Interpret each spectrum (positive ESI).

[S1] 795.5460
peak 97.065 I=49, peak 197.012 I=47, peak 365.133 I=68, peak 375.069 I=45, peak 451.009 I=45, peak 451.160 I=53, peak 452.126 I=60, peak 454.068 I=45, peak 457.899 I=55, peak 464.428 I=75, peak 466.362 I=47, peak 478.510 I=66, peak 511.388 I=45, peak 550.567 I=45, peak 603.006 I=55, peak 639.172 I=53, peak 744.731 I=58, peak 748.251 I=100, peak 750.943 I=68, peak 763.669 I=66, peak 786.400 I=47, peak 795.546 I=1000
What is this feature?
Composition C39H80NaO14+; not identified further. Another ion of the same compound would help confirm this. Retention 5.7 min.

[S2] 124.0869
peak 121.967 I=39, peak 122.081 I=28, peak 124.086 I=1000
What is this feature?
Tentative composition C6H10N3+. This scan alone may not settle the call. Retention 5.6 min.

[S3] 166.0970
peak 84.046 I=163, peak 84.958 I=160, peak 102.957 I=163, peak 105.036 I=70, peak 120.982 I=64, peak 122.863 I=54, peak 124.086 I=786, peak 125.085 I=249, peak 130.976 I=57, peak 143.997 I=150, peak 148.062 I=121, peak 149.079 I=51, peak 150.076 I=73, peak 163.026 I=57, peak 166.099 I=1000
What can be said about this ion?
Composition C8H12N3O+; not identified further. This scan alone may not settle the call. Retention 6.0 min.

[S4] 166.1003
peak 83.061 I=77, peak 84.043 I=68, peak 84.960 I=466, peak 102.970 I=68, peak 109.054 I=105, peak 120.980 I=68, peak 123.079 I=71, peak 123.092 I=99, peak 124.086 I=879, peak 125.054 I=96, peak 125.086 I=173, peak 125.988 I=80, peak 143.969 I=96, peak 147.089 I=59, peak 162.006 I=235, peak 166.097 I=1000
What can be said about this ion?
By mass alone: 83.061 C4H7N2+. Retention 5.7 min.

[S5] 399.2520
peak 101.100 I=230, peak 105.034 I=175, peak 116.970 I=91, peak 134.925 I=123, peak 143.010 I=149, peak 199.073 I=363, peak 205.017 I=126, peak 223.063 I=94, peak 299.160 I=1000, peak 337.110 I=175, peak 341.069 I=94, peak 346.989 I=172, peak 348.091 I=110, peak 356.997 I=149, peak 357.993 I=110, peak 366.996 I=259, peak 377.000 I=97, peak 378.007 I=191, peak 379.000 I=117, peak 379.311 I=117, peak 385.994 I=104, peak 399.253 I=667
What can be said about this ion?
Tentatively Tri(butoxyethyl)phosphate, CCCCOCCOP(=O)(OCCOCCCC)OCCOCCCC or a related isomer (C18H39O7P, [M+H]+). Retention 5.9 min.

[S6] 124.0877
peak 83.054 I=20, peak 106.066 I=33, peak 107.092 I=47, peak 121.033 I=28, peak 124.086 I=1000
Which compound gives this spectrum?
Tentative composition C6H10N3+. This scan alone may not settle the call. Retention 6.0 min.

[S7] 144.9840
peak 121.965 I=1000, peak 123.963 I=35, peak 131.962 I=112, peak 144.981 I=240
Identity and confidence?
Tentative composition C5H2N2NaS+. This scan alone may not settle the call. Some main peaks are unassigned, so the spectrum may be mixed. Retention 6.1 min.

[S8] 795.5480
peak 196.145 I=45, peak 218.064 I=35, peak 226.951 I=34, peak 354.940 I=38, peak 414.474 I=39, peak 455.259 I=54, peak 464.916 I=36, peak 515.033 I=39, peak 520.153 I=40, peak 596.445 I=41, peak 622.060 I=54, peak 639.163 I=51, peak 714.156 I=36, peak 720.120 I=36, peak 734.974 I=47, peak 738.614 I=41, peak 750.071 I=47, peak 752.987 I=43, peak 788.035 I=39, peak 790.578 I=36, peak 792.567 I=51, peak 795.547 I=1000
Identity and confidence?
Tentative composition C39H80NaO14+. Another ion of the same compound would help confirm this. Retention 5.7 min.

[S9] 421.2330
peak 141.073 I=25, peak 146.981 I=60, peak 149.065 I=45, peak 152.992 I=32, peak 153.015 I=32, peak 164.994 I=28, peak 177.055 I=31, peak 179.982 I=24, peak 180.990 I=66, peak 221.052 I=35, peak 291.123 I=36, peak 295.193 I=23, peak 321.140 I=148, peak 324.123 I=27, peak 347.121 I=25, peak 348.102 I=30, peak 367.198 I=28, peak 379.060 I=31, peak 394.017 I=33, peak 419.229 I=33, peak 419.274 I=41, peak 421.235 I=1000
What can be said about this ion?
Tentative composition C18H39NaO7P+. Retention 5.9 min.

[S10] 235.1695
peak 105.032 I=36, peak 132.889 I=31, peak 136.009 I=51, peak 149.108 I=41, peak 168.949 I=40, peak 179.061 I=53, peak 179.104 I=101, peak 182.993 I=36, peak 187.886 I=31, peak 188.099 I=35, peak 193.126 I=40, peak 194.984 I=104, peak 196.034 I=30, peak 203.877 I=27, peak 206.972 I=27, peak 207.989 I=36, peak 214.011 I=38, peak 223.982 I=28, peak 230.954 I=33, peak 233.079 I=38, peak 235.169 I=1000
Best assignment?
Composition C15H23O2+; not identified further. This scan alone may not settle the call. Retention 5.7 min.

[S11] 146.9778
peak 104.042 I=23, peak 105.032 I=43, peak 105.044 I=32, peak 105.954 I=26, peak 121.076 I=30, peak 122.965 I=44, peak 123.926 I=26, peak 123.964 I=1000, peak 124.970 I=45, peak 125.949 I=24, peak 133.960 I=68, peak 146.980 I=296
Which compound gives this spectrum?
Reads as inorganic or metal-containing ion. Retention 5.8 min.

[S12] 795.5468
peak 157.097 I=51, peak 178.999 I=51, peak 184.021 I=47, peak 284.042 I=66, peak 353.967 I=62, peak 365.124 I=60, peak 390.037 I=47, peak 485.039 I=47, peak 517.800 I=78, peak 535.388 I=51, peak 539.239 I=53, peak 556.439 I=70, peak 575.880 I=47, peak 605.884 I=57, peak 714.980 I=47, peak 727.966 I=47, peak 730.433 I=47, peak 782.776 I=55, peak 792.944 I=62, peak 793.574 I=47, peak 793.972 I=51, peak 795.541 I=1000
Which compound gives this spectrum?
Tentative composition C39H80NaO14+. Another ion of the same compound would help confirm this. Retention 5.7 min.

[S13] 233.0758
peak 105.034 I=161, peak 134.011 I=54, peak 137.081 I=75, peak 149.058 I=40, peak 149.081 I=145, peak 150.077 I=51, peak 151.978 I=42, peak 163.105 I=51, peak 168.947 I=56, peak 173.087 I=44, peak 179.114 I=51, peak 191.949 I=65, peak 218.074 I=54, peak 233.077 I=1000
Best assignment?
Tentative formulas, best first: C8H13N2O6+ (score 0.11, explains 46%). Retention 5.6 min.

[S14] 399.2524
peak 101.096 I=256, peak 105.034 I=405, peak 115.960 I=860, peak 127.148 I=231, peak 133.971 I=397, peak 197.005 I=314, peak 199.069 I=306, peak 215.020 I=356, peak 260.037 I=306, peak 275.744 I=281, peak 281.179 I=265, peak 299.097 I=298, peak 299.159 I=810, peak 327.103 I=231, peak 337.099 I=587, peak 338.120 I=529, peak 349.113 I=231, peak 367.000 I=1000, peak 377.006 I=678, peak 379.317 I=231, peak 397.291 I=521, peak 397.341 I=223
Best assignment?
Composition C18H40O7P+; not identified further. This scan alone may not settle the call. Some main peaks are unassigned, so the spectrum may be mixed. Retention 6.0 min.

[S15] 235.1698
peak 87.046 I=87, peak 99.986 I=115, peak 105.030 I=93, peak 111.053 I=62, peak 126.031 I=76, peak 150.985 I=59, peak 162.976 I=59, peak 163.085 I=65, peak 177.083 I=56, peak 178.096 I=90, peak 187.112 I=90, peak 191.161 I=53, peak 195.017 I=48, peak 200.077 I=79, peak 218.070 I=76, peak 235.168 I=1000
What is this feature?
Tentative composition C15H23O2+. This scan alone may not settle the call. Retention 5.7 min.

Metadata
MS platform: impact
Method: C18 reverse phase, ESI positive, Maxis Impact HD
Run type: blank
Project: Malawi Legume Study
Tags: Stool, metabolomics
MassIVE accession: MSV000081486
